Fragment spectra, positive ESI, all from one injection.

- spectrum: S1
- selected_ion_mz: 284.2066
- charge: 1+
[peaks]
87.0445 (980) C4H7O2+ / 89.0602 (5380) C4H9O2+ / 133.0859 (4790) / 134.0892 (305) / 151.0962 (464) C6H15O4+ / 177.1118 (770)
195.1230 (312) / 239.1151 (334) / 239.1258 (487) / 239.1486 (9999) C10H23O6+ (loss of C2H7N) / 240.1520 (1488)
-> [M+NH4]+ of C12H26O6; best candidate, uncertain: 3,6,9,12,15-Pentaoxaheptadecan-1-ol, CCOCCOCCOCCOCCOCCO. Likely class: Organooxygen compounds. tR 1.1 min.
Possible structures for C12H26O6 [M+NH4]+ (probability): 0.54 3,6,9,12,15-Pentaoxaheptadecan-1-ol, CCOCCOCCOCCOCCOCCO | 0.46 not listed

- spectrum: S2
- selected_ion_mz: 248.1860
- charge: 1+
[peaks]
84.9607 (857) / 85.0660 (2446) / 91.0554 (1832) / 95.0506 (859) / 107.0868 (832) / 109.0665 (2190)
111.0815 (1611) C7H11O+ / 121.1025 (959) / 124.0886 (2695) / 136.0733 (9999) / 139.1130 (749) / 149.0972 (919)
167.1066 (6450) C10H15O2+ (loss of C2H11NO2) / 169.0871 (771) / 183.0156 (2802) / 185.1198 (2448) / 195.0673 (941) / 203.9404 (1044)
208.9450 (798) / 213.0792 (1965) / 224.9299 (1925) / 226.9578 (2047)
-> Ion formula probably C12H26NO4+. tR 1.2 min.

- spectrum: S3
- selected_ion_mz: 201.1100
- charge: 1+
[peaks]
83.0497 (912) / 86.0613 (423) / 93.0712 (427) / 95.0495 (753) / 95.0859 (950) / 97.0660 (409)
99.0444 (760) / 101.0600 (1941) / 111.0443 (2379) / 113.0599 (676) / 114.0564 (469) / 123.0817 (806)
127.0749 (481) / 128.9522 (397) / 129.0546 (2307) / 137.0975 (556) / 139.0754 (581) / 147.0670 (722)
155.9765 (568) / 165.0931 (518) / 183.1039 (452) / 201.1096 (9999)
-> Ion formula probably C6H13N6O2+. Another ion of the same compound would help confirm this. tR 1.2 min.

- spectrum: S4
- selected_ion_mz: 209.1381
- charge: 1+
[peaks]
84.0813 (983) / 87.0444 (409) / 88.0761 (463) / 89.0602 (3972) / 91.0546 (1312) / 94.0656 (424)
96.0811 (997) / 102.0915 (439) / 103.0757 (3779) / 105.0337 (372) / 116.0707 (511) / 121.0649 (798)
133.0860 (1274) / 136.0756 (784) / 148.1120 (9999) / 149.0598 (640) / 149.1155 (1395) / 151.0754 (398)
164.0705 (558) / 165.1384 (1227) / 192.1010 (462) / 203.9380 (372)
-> C9H21O5+; most likely C9H20O5 as [M+H]+. No structure assigned. Much of the strong signal is not assigned to this ion. tR 1.2 min.

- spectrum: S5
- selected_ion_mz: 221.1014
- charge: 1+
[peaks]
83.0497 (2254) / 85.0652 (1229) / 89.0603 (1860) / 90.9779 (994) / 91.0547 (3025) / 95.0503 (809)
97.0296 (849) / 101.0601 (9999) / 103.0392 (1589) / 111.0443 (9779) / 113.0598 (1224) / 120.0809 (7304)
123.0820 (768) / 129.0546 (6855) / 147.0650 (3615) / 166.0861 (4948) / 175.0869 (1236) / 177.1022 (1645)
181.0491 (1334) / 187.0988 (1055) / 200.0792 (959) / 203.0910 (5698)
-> Neutral losses: H2O to 203.0910, C5H8O4 to 89.0603. By mass alone: 129.0546 C6H9O3+, 113.0598 C6H9O2+, 103.0392 C4H7O3+, 101.0601 C5H9O2+, 91.0547 C7H7+, 89.0603 C4H9O2+, 85.0652 C5H9O+, 83.0497 C5H7O+. Commonly read as 91.0547 (benzyl or tropylium), 89.0603 (polyethylene glycol unit), though other structures fit. No formula scored well. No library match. tR 1.1 min.

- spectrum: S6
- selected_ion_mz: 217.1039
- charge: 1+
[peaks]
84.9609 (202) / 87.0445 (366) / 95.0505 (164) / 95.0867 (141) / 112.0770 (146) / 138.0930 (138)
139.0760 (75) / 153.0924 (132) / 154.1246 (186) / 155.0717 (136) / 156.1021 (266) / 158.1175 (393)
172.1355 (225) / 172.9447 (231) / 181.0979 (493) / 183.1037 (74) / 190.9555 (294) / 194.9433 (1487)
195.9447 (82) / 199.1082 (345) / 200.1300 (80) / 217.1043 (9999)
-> Likely inorganic or metal-containing ion. A better scan would help confirm this. tR 1.1 min.

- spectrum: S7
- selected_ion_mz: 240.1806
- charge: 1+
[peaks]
89.0602 (9999) C4H9O2+ / 90.0645 (906) / 95.0504 (991) / 95.0867 (356) / 99.0453 (1030) / 103.0401 (361)
103.0767 (1051) / 109.0662 (668) / 123.0818 (745) / 133.0859 (4553) / 134.0908 (697) / 135.0816 (355)
151.0972 (438) C6H15O4+ (loss of C4H11NO) / 163.0757 (428) / 177.1140 (561) / 181.0884 (678) / 194.9432 (2414) / 195.1225 (6508) C8H19O5+ (loss of C2H7N)
196.1286 (653) / 217.9595 (1946) / 223.0987 (855) / 224.0924 (468)
-> C10H26NO5+; most likely C10H22O5 as [M+NH4]+. No structure assigned. Likely class: Organooxygen compounds. tR 1.3 min.
Possible structures for C10H22O5 [M+NH4]+ (probability): 0.27 3,6,9,12-Tetraoxatetradecan-1-ol, CCOCCOCCOCCOCCO | 0.73 not listed

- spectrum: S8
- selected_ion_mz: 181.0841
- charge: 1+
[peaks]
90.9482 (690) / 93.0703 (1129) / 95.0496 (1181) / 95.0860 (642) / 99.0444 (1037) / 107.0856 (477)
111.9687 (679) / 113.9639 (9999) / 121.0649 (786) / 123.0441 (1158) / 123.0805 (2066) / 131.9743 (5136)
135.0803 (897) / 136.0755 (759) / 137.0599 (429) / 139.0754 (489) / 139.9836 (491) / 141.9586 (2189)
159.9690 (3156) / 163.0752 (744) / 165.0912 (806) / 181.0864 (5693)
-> By mass alone: 135.0803 C9H11O+, 123.0805 C8H11O+, 123.0441 C7H7O2+, 121.0649 C8H9O+, 99.0444 C5H7O2+, 95.0860 C7H11+. No formula scored well. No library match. tR 1.2 min.

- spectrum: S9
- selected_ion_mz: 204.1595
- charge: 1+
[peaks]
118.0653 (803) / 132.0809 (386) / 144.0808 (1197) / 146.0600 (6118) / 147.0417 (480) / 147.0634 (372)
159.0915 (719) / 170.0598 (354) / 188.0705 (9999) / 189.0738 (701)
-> No formula scored well. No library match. tR 1.2 min.

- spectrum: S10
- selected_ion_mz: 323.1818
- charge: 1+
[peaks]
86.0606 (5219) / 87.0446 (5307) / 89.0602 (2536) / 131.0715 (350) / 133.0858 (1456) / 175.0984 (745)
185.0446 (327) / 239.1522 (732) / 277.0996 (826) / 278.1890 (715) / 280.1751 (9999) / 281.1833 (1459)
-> By mass alone: 89.0602 C4H9O2+, 87.0446 C4H7O2+, 86.0606 C4H8NO+. Commonly read as 89.0602 (polyethylene glycol unit), though other structures fit. Ranked ion formulas (unconfirmed): C13H27N2O7+ (64% of fragment height). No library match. tR 1.2 min.

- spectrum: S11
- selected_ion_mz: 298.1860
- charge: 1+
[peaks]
86.0974 (641) / 87.0445 (9999) C4H7O2+ / 89.0601 (4616) C4H9O2+ / 95.0504 (759) / 95.0867 (766) / 103.0393 (3542) C4H7O3+
114.0917 (718) / 121.0872 (857) / 131.0717 (2763) / 133.0863 (4511) / 136.0632 (2905) / 140.0699 (1897)
147.0666 (632) / 207.1250 (2286) C12H17NO2+• / 219.1257 (2085) / 235.1214 (1854) / 237.1360 (845) / 241.1080 (604)
253.1279 (7026) C10H21O7+ (loss of C2H7N) / 254.1348 (740) / 281.1107 (667) / 281.1412 (2700)
-> Ion formula probably C12H28NO7+. tR 1.2 min.

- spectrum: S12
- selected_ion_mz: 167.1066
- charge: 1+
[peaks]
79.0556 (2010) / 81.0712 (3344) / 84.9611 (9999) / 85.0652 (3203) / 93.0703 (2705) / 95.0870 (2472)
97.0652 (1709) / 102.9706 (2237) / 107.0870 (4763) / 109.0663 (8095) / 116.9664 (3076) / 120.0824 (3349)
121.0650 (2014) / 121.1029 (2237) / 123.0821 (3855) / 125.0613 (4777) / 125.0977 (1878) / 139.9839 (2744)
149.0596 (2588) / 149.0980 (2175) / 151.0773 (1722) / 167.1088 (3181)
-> Neutral losses: C2H6O to 121.0650. By mass alone: 121.0650 C8H9O+, 97.0652 C6H9O+, 93.0703 C7H9+, 85.0652 C5H9O+. No formula scored well. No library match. tR 1.1 min.

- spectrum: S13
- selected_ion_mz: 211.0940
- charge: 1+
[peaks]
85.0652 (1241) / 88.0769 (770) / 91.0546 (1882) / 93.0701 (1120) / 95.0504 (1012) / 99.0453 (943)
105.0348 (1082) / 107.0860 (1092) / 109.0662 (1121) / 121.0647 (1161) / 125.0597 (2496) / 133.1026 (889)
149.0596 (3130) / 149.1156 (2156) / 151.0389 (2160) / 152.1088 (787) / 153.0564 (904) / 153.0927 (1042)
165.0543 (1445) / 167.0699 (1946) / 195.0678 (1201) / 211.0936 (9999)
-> Ion formula probably C9H16NaO4+. tR 1.1 min.

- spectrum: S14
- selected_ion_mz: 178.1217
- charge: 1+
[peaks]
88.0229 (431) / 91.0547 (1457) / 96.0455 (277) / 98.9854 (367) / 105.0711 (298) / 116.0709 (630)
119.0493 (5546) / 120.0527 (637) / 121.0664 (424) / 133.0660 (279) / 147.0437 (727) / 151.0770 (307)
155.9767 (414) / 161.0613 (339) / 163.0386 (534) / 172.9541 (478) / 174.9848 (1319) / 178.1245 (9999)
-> Neutral losses: C3H9N to 119.0493. By mass alone: 91.0547 C7H7+. Commonly read as 91.0547 (benzyl or tropylium), though other structures fit. No formula scored well. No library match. tR 1.3 min.

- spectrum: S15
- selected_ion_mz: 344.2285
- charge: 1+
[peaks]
87.0445 (9999) C4H7O2+ / 89.0606 (447) C4H9O2+ / 102.0927 (1927) / 129.8654 (437) / 136.0757 (5512) / 140.0700 (2673)
144.1027 (624) / 175.0963 (5170) C8H15O4+ / 215.0901 (705) / 263.1520 (887) / 295.8838 (503) / 326.2210 (679)
-> Ion formula probably C14H34NO8+. A better scan would help confirm this. tR 1.2 min.

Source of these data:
Source given for the study: environmental samples
Instrument: Q Exactive
This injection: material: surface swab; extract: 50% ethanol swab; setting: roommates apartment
Study: MS Human Habitat Group 4
